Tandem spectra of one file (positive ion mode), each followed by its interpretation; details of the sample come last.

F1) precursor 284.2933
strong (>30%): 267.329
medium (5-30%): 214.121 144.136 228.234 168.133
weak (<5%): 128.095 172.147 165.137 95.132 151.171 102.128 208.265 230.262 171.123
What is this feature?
Tentative composition C18H38NO+. tR 58.8 min.

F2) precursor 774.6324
strong (>30%): 184.030
medium (5-30%): 731.644 676.687 186.085 633.561
weak (<5%): 677.510 506.434 [C28H61NO4P+] 684.754 184.939 612.995 368.421 340.106 389.445 491.452
Which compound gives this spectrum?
A weak lead: PC O-36:1, C44H88NO7P, [M+H]+. This scan alone may not settle the call. tR 58.9 min.

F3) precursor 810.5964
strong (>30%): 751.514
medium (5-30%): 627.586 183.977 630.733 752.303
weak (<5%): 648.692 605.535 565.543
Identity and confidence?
Tentative composition C46H85NO8P+. tR 58.9 min.

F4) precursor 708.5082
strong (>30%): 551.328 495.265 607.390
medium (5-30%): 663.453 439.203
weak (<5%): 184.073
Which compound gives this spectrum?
Ranked ion formulas (unconfirmed): C44H71NO4P+ (score 0.12, explains 100%). tR 59.0 min.

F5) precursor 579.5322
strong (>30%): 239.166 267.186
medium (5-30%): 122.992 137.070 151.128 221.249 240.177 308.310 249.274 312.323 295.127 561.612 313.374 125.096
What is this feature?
Composition C37H71O4+; not identified further. This scan alone may not settle the call. tR 59.0 min.

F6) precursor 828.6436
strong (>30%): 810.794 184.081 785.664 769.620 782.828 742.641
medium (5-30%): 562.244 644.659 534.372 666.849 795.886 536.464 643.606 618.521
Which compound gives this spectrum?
Tentative composition C47H91NO8P+. This scan alone may not settle the call. tR 59.0 min.

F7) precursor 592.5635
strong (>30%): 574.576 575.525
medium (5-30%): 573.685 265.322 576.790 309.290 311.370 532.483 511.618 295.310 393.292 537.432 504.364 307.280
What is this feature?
Composition C38H74NO3+; not identified further. This scan alone may not settle the call. tR 59.0 min.

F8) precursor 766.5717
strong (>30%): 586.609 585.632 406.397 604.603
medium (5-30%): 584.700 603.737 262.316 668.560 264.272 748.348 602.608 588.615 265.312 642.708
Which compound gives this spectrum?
Tentative composition C44H81NO7P+. tR 59.0 min.

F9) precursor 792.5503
strong (>30%): 651.532 184.073 [C5H15NO4P+]
medium (5-30%): 95.085 [C7H11+] 341.303 [C21H41O3+] 91.054 [C7H7+] 117.070 [C9H9+] 93.070 [C7H9+] 131.085 [C10H11+] 119.085 [C9H11+] 109.101 [C8H13+] 133.100 [C10H13+] 185.076 121.101 [C9H13+] 105.069 [C8H9+]
Best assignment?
Composition C45H79NO8P+; not identified further. Likely class: Glycerophospholipids. tR 59.2 min.

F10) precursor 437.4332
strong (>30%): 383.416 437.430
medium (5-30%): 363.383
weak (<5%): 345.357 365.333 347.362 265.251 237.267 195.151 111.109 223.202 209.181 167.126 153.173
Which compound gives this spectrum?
Tentative composition C29H57O2+. Another ion of the same compound would help confirm this. Some main peaks are unassigned, so the spectrum may be mixed. tR 59.2 min.

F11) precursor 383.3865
strong (>30%): 327.077 383.387 [C25H51O2+ (precursor)] 103.075 [C5H11O2+] 97.101 [C7H13+] 135.116 [C10H15+]
medium (5-30%): 117.091 [C6H13O2+] 95.085 [C7H11+] 121.101 [C9H13+] 139.111 [C9H15O+] 149.132 [C11H17+] 153.127 [C10H17O+] 109.101 [C8H13+] 125.096 [C8H13O+] 163.148 [C12H19+]
Annotation?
Ion C25H51O2+, likely [M+H]+ of C25H50O2; structure open. Likely class: Fatty Acyls. tR 59.2 min.
Possible structures for C25H50O2 [M+H]+ (probability): 38% Methyl tetracosanoate, CCCCCCCCCCCCCCCCCCCCCCCC(=O)OC; 62% other

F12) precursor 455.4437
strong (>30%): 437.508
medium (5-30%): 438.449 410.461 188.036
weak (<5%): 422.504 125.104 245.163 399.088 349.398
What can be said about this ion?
Tentative composition C29H59O3+. This scan alone may not settle the call. tR 59.3 min.

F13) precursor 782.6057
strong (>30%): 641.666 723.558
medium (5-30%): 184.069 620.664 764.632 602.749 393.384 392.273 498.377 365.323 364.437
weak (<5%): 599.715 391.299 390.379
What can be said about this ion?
Tentative composition C45H85NO7P+. This scan alone may not settle the call. tR 59.3 min.

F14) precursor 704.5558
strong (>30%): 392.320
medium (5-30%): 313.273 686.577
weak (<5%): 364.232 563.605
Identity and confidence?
Tentative composition C39H79NO7P+. This scan alone may not settle the call. Some main peaks are unassigned, so the spectrum may be mixed. tR 59.4 min.

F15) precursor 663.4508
strong (>30%): 608.434 [C39H61O3P+•]
medium (5-30%): 646.671 552.427 607.458
weak (<5%): 551.384 647.401
What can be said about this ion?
[M+H]+ of C42H63O4P, probably Tris(2,4-di-tert-butylphenyl)phosphate, CC(C)(C)c1ccc(OP(=O)(Oc2ccc(C(C)(C)C)cc2C(C)(C)C)Oc2ccc(C(C)(C)C)cc2C(C)(C)C)c(C(C)(C)C)c1. Likely class: Organic phosphoric acids and derivatives. This scan alone may not settle the call. tR 59.4 min.
Possible structures for C42H63O4P [M+H]+ (probability): 77% Tris(2,4-di-tert-butylphenyl)phosphate, CC(C)(C)c1ccc(OP(=O)(Oc2ccc(C(C)(C)C)cc2C(C)(C)C)Oc2ccc(C(C)(C)C)cc2C(C)(C)C)c(C(C)(C)C)c1; 23% other

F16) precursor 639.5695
strong (>30%): 307.299 [C21H39O+] 95.085 [C7H11+] 121.101 [C9H13+] 93.070 [C7H9+] 639.568 [C43H75O3+ (precursor)] 109.101 [C8H13+] 621.606
medium (5-30%): 135.117 [C10H15+] 97.065 [C6H9O+] 107.085 [C8H11+] 97.101 [C7H13+] 91.054 [C7H7+] 105.070 [C8H9+] 119.085 [C9H11+]
Best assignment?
Tentative composition C43H75O3+. tR 59.5 min.

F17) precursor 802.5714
strong (>30%): 164.008 [C2H8NNaO4P+] 759.528 [C43H77NaO7P+ (loss of C2H5N)] 184.073 120.966 661.551 [C43H74NaO3+] 491.252 [C25H41NaO6P+] 307.299 [C21H39O+]
medium (5-30%): 639.569 145.997 [C2H6NNaO3P+] 414.273 [C20H42NNaO4P+] 445.268 [C21H43NaO6P+] 95.085 [C7H11+] 802.569 [C45H82NNaO7P+ (precursor)] 679.563
What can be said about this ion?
Tentative composition C45H82NNaO7P+. tR 59.5 min.

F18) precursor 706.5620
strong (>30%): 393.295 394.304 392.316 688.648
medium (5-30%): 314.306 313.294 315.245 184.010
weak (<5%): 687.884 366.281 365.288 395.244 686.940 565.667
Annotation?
Tentative composition C39H79NO7P+. The selected precursor is its M+2 isotope peak. tR 59.5 min.

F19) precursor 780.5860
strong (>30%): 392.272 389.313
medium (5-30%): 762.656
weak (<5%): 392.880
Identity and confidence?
Tentative composition C45H83NO7P+. tR 59.6 min.

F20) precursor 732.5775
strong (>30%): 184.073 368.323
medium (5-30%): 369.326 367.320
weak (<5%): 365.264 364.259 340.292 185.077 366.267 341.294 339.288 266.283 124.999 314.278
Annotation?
Tentative composition C41H81NO7P+. The selected precursor is its M+2 isotope peak. tR 59.7 min.

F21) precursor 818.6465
strong (>30%): 184.029
medium (5-30%): 185.006 [C5H6NaO6+] 775.576 185.981
weak (<5%): 677.719 633.622 525.398 526.445
Best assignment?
A weak lead: HexCer 41:2;O2, C47H89NO8, [M+Na]+. Another ion of the same compound would help confirm this. tR 59.7 min.

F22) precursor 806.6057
strong (>30%): 418.335 421.302 788.736 420.352 389.299
medium (5-30%): 422.312 183.998 390.368 417.509 386.306 [C25H40NO2+] 385.374 387.328 665.643
weak (<5%): 747.568 [C45H80O6P+ (loss of C2H5NO)]
What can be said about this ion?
Tentative composition C47H85NO7P+. This scan alone may not settle the call. tR 59.7 min.

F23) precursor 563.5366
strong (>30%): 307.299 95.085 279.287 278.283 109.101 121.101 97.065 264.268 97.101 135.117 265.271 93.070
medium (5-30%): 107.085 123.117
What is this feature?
Small ions: 135.117 C10H15+, 123.117 C9H15+, 121.101 C9H13+, 109.101 C8H13+, 107.085 C8H11+, 97.101 C7H13+, 97.065 C6H9O+, 95.085 C7H11+, 93.070 C7H9+. tR 59.7 min.

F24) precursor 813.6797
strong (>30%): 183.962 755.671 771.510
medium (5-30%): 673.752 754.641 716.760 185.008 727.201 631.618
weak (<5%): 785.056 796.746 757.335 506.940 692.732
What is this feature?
Tentative composition C47H94N2O6P+. This scan alone may not settle the call. Some main peaks are unassigned, so the spectrum may be mixed. tR 59.8 min.

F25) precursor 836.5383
strong (>30%): 653.602 184.073 [C5H15NO4P+] 651.533 777.595 341.304 [C21H41O3+]
medium (5-30%): 95.085 [C7H11+] 146.981 91.054 [C7H7+] 652.600 [C44H78NO2+] 93.070 [C7H9+] 385.272 119.086 [C9H11+] 109.101 [C8H13+] 131.085 [C10H11+]
Identity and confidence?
Composition C46H79NO10P+; not identified further. Likely class: Glycerophospholipids. tR 59.8 min.

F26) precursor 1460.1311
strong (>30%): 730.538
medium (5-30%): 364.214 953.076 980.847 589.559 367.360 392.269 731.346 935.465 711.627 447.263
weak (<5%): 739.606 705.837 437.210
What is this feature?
Tentative composition C82H161N2O14P2+. Another ion of the same compound would help confirm this. Some main peaks are unassigned, so the spectrum may be mixed. tR 59.8 min.

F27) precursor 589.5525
strong (>30%): 95.085 [C7H11+] 310.310 306.279 121.101 [C9H13+] 109.101 [C8H13+] 93.070 [C7H9+] 135.117 [C10H15+] 97.101 [C7H13+] 97.065 [C6H9O+] 279.268 [C19H35O+] 107.085 [C8H11+] 589.560 [C39H73O3+ (precursor)]
medium (5-30%): 307.299 [C21H39O+] 149.132 [C11H17+]
What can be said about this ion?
Tentative composition C39H73O3+. tR 59.8 min.

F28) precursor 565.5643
strong (>30%): 310.310 [C20H40NO+] 282.279 [C18H36NO+] 299.305 [C18H39N2O+] 327.337 [C20H43N2O+]
medium (5-30%): 281.295 [C18H37N2+] 309.326 [C20H41N2+]
weak (<5%): 565.566 [C36H73N2O2+ (precursor)] 547.556
What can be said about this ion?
[M+H]+ of C36H72N2O2; probably N-[2-(hexadecanoylamino)ethyl]octadecanamide, CCCCCCCCCCCCCCCCCC(=O)NCCNC(=O)CCCCCCCCCCCCCCC or a near isomer. Likely class: Fatty Acyls. tR 59.8 min.
Possible structures for C36H72N2O2 [M+H]+ (probability): 73% N-[2-(hexadecanoylamino)ethyl]octadecanamide, CCCCCCCCCCCCCCCCCC(=O)NCCNC(=O)CCCCCCCCCCCCCCC; 27% other

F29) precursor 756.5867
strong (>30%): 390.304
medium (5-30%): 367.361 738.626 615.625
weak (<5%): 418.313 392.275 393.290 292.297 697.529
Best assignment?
Composition C43H83NO7P+; not identified further. Likely class: Glycerophospholipids. This scan alone may not settle the call. tR 59.8 min.

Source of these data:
Organism: Mus musculus
Acquired on: LTQ Orbitrap Velos
Study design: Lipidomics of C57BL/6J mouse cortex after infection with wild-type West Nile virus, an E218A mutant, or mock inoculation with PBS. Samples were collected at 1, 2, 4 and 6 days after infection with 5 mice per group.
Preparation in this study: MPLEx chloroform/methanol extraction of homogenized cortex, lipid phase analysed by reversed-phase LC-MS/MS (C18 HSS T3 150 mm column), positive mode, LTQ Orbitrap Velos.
Sample metadata: time: 2 days; material: brain cortex; strain: C57BL/6J; treatment: wild-type West Nile virus; extract: MPLEx chloroform/methanol, lipid phase; method: LC-MS/MS lipidomics, positive mode, C18 150 mm
Study: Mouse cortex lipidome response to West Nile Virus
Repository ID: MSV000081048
